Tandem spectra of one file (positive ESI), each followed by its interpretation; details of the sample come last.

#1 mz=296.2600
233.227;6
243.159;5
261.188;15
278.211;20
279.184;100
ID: Composition C18H34NO2+; not identified further. This scan alone may not settle the call. Some main peaks are unassigned, so the spectrum may be mixed. Observed at 0.7 min.

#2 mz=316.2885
280.239;12
298.280;100 <C18H36NO2+ (H2O lost)>
299.283;10
ID: Best ion formula, uncertain: C18H38NO3+. This ion alone may not settle the call. Estimated probability 0.51. Observed at 6.1 min.

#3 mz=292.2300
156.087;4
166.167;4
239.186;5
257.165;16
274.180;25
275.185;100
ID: Composition C18H30NO2+; not identified further. This scan alone may not settle the call. Some main peaks are unassigned, so the spectrum may be mixed. Observed at 2.6 min.

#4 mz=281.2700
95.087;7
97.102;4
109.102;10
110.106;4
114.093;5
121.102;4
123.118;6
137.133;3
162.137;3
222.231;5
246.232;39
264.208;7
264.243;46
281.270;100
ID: Best ion formula, uncertain: C18H34NO+. The selected precursor is its M+1 isotope peak. Observed at 1.0 min.

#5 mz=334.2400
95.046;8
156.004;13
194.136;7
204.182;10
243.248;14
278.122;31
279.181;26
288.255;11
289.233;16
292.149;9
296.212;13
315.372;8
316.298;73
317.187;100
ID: Best ion formula, uncertain: C18H33NNaO3+. This ion alone may not settle the call. Observed at 6.0 min.

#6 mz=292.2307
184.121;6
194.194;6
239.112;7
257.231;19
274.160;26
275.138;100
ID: Best ion formula, uncertain: C18H30NO2+. This scan alone may not settle the call. Some main peaks are unassigned, so the spectrum may be mixed. Observed at 4.8 min.

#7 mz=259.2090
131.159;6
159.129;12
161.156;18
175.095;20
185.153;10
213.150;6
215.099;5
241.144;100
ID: Best ion formula, uncertain: C18H27O+. This ion alone may not settle the call. Some main peaks are unassigned, so the spectrum may be mixed. Observed at 2.7 min.

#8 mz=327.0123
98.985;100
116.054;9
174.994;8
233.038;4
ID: Likely formula C9H18Cl3O4P ([M+H]+, ion C9H19Cl3O4P+). Estimated probability 0.74. Observed at 0.9 min.
Candidates for C9H18Cl3O4P [M+H]+, with the chance of each: Tris(1-chloro-2-propyl)phosphate, CC(CCl)OP(=O)(OC(C)CCl)OC(C)CCl: 0.09; Tris(2-chloropropyl) phosphate, CC(Cl)COP(=O)(OCC(C)Cl)OCC(C)Cl: 0.04; Tris(3-chloropropyl) phosphate, O=P(OCCCCl)(OCCCCl)OCCCCl: 0.03; other: 0.84

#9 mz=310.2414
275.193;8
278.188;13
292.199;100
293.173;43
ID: Composition C18H32NO3+; not identified further. This scan alone may not settle the call. Some main peaks are unassigned, so the spectrum may be mixed. Observed at 5.4 min.

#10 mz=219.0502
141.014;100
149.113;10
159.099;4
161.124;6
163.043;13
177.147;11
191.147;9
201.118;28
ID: Best ion formula, uncertain: C12H11O2S+. This scan alone may not settle the call. Some main peaks are unassigned, so the spectrum may be mixed. Observed at 6.8 min.

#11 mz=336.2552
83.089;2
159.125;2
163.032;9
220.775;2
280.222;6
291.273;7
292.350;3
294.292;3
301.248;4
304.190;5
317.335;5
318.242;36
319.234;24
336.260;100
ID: Best ion formula, uncertain: C20H34NO3+. Observed at 6.7 min.

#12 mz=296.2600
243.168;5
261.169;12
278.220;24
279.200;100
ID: Best ion formula, uncertain: C18H34NO2+. This scan alone may not settle the call. Some main peaks are unassigned, so the spectrum may be mixed. Observed at 3.0 min.

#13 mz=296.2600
95.087;9 <C7H11+>
109.102;9 <C8H13+ (C10H21NO2 lost)>
121.102;13 <C9H13+ (C9H21NO2 lost)>
123.118;9 <C9H15+ (C9H19NO2 lost)>
139.113;5 <C9H15O+ (C9H19NO lost)>
141.129;16 <C9H17O+ (C9H17NO lost)>
147.118;6 <C11H15+ (C7H19NO2 lost)>
233.229;6 <C17H29+ (CH5NO2 lost)>
243.213;13 <C18H27+ (2 H2O + NH3 lost)>
261.224;29 <C18H29O+ (H2O + NH3 lost)>
278.224;6
278.251;7 <C18H32NO+ (H2O lost)>
279.236;100 <C18H31O2+ (NH3 lost)>
296.262;42 <C18H34NO2+ precursor>
ID: Best ion formula, uncertain: C18H34NO2+. Estimated probability 0.83. Observed at 1.9 min.

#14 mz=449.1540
147.118;8 <C11H15+>
260.995;31 <C5H11O8P2+ (C14H20 lost)>
337.027;100 <C11H15O8P2+ (C8H16 lost)>
393.091;79 <C15H23O8P2+ (C4H8 lost)>
449.154;12 <C19H31O8P2+ precursor>
ID: Likely formula C19H30O8P2 ([M+H]+, ion C19H31O8P2+). Estimated probability 0.72. Observed at 6.4 min.
Candidates for C19H30O8P2 [M+H]+, with the chance of each: CC(C)(C)c1ccc(OP2(=O)OCC3(COP(=O)(O)OC3)CO2)c(C(C)(C)C)c1: 0.32; other: 0.68

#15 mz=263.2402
95.087;9 <C7H11+ (C11H20O lost)>
109.102;9 <C8H13+ (C10H18O lost)>
121.103;3 <C9H13+ (C9H18O lost)>
123.118;6 <C9H15+ (C9H16O lost)>
133.103;3 <C10H13+ (C8H18O lost)>
135.118;4 <C10H15+ (C8H16O lost)>
137.134;3 <C10H17+ (C8H14O lost)>
147.118;3 <C11H15+ (C7H16O lost)>
149.134;3 <C11H17+ (C7H14O lost)>
161.134;3 <C12H17+ (C6H14O lost)>
163.150;3 <C12H19+ (C6H12O lost)>
175.150;3 <C13H19+ (C5H12O lost)>
245.229;18 <C18H29+ (H2O lost)>
263.239;100 <C18H31O+ precursor>
ID: Likely formula C18H32O2 ([M+H-H2O]+, ion C18H31O+). Class: Fatty Acyls. Estimated probability 0.82. Observed at 0.9 min.

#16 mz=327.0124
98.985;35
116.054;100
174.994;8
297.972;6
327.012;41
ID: Likely formula C9H18Cl3O4P ([M+H]+, ion C9H19Cl3O4P+). Some main peaks are unassigned, so the spectrum may be mixed. Observed at 3.9 min.

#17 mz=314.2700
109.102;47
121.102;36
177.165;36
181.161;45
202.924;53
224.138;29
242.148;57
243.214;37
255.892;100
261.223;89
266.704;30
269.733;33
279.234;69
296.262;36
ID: Composition C18H36NO3+; not identified further. Observed at 1.8 min.

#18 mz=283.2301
95.087;34 <C7H11+ (C10H20O3 lost)>
97.102;7 <C7H13+ (C10H18O3 lost)>
109.102;36 <C8H13+ (C9H18O3 lost)>
111.082;6 <C7H11O+ (C10H20O2 lost)>
123.118;9 <C9H15+ (C8H16O3 lost)>
133.103;4 <C10H13+ (C7H18O3 lost)>
135.118;11 <C10H15+ (C7H16O3 lost)>
147.118;4 <C11H15+ (C6H16O3 lost)>
165.166;33 <C12H21+ (C5H10O3 lost)>
175.150;26
183.176;14 <C12H23O+ (C5H8O2 lost)>
211.172;23 <C13H23O2+ (C4H8O lost)>
229.182;100 <C13H25O3+ (C4H6 lost)>
283.229;12 <C17H31O3+ precursor>
ID: Best ion formula, uncertain: C17H31O3+. Estimated probability 0.51. Observed at 7.1 min.

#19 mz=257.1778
121.103;17 <C9H13+ (C5H12O4 lost)>
139.113;46 <C9H15O+ (C5H10O3 lost)>
149.098;5
157.124;5 <C9H17O2+ (C5H8O2 lost)>
167.108;4 <C10H15O2+ (C4H10O2 lost)>
185.119;76 <C10H17O3+ (C4H8O lost)>
203.130;100 <C10H19O4+ (C4H6 lost)>
239.167;19 <C14H23O3+ (H2O lost)>
257.176;56 <C14H25O4+ precursor>
ID: Likely formula C14H24O4 ([M+H]+, ion C14H25O4+). Estimated probability 0.75. Observed at 6.5 min.
Candidates for C14H24O4 [M+H]+, with the chance of each: 1,6-Dioxacyclohexadecane-7,16-dione, O=C1CCCCCCCCC(=O)OCCCCO1: 0.07; 2,3-dimethyl-1,4-dioxacyclotetradecane-5,14-dione, CC1OC(=O)CCCCCCCCC(=O)OC1C: 0.03; other: 0.90

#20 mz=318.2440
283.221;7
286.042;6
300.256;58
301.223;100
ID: Best ion formula, uncertain: C20H32NO2+. Some main peaks are unassigned, so the spectrum may be mixed. Observed at 6.2 min.

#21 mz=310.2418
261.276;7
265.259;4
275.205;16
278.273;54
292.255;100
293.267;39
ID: Composition C18H32NO3+; not identified further. This scan alone may not settle the call. Some main peaks are unassigned, so the spectrum may be mixed. Observed at 4.1 min.

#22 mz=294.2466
165.129;7 <C11H17O+ (C7H15NO lost)>
249.224;11 <C17H29O+ (CH3NO lost)>
259.209;5 <C18H27O+ (H2O + NH3 lost)>
277.219;100 <C18H29O2+ (NH3 lost)>
294.246;23 <C18H32NO2+ precursor>
ID: Best ion formula, uncertain: C18H32NO2+. Estimated probability 0.80. Observed at 0.2 min.

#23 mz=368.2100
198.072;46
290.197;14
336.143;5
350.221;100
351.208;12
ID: Composition C19H30NO6+; not identified further. This scan alone may not settle the call. Some main peaks are unassigned, so the spectrum may be mixed. Observed at 0.8 min.

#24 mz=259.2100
119.087;2 <C9H11+ (C9H16O lost)>
133.102;2 <C10H13+ (C8H14O lost)>
145.103;2 <C11H13+ (C7H14O lost)>
147.118;3 <C11H15+ (C7H12O lost)>
157.103;3 <C12H13+ (C6H14O lost)>
159.118;2 <C12H15+ (C6H12O lost)>
161.134;3 <C12H17+ (C6H10O lost)>
171.119;3 <C13H15+ (C5H12O lost)>
175.114;2 <C12H15O+ (C6H12 lost)>
175.150;4 <C13H19+ (C5H8O lost)>
185.134;2 <C14H17+ (C4H10O lost)>
231.214;2 <C17H27+ (CO lost)>
241.198;11 <C18H25+ (H2O lost)>
259.208;100 <C18H27O+ precursor>
ID: Best ion formula, uncertain: C18H27O+. Estimated probability 0.80. Observed at 4.9 min.

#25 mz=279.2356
93.071;10 <C7H9+ (C11H22O2 lost)>
95.087;50 <C7H11+ (C11H20O2 lost)>
107.087;13 <C8H11+ (C10H20O2 lost)>
109.102;39 <C8H13+ (C10H18O2 lost)>
121.102;19 <C9H13+ (C9H18O2 lost)>
123.118;28 <C9H15+ (C9H16O2 lost)>
135.118;18 <C10H15+ (C8H16O2 lost)>
137.134;17 <C10H17+ (C8H14O2 lost)>
147.118;10 <C11H15+ (C7H16O2 lost)>
149.134;12 <C11H17+ (C7H14O2 lost)>
244.217;13
261.224;24 <C18H29O+ (H2O lost)>
262.228;21
279.235;100 <C18H31O2+ precursor>
ID: Best ion formula, uncertain: C18H31O2+. Estimated probability 0.80. Observed at 3.1 min.

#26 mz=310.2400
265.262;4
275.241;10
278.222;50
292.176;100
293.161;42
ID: Composition C18H32NO3+; not identified further. This scan alone may not settle the call. Some main peaks are unassigned, so the spectrum may be mixed. Observed at 3.0 min.

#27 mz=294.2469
249.224;14 <C17H29O+ (CH3NO lost)>
259.209;7 <C18H27O+ (H2O + NH3 lost)>
277.219;100 <C18H29O2+ (NH3 lost)>
294.246;17 <C18H32NO2+ precursor>
ID: Best ion formula, uncertain: C18H32NO2+. Estimated probability 0.80. Observed at 2.3 min.

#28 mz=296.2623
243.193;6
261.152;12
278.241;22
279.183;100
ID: Best ion formula, uncertain: C18H34NO2+. This scan alone may not settle the call. Some main peaks are unassigned, so the spectrum may be mixed. Observed at 4.0 min.

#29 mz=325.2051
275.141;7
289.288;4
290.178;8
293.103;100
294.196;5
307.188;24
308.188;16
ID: Composition C18H29O5+; not identified further. This scan alone may not settle the call. Some main peaks are unassigned, so the spectrum may be mixed. Observed at 7.4 min.

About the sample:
Source: Mus musculus
Instrument: LTQ Orbitrap Velos
Preparation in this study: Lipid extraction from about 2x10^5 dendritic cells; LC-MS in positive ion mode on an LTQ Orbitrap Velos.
Material: dendritic cells
Method: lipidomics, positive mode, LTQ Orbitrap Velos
Time: 0 h
Treatment: untreated
Dataset: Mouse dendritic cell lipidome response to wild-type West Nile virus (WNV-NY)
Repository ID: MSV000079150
